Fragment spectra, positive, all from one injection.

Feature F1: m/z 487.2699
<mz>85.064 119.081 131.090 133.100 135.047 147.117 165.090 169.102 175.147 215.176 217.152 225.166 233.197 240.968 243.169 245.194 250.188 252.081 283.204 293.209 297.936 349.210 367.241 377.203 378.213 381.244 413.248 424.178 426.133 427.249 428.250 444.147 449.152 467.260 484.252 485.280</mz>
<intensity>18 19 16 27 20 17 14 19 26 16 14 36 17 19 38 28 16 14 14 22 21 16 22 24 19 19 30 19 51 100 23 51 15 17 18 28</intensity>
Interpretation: Best ion formula, uncertain: C29H35N4O3+. Retention time: 5.4 min.

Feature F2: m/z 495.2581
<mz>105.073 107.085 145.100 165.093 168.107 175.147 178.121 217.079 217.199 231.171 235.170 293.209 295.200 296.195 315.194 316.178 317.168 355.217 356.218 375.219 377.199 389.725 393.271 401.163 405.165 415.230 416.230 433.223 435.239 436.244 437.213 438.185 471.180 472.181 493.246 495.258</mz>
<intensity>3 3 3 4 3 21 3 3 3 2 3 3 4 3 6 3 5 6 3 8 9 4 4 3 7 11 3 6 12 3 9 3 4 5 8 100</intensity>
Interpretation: Best ion formula, uncertain: C24H40NaO9+. A better scan would help confirm this. Retention time: 5.4 min.

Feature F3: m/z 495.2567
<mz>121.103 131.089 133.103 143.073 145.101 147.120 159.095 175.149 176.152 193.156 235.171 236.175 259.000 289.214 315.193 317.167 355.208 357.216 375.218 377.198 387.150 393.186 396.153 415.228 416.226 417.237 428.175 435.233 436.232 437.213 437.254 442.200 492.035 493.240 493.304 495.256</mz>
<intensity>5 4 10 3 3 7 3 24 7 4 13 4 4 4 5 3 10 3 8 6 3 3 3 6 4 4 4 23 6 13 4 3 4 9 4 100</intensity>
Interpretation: Best ion formula, uncertain: C24H40NaO9+. Retention time: 5.4 min.

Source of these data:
Source: Homo sapiens
Acquired on: maXis impact HD
Method: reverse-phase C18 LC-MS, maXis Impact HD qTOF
Material: stool (fecal swab)
Extract: 90% ethanol-water
Study: American Gut Phase 1 - Metabolomics
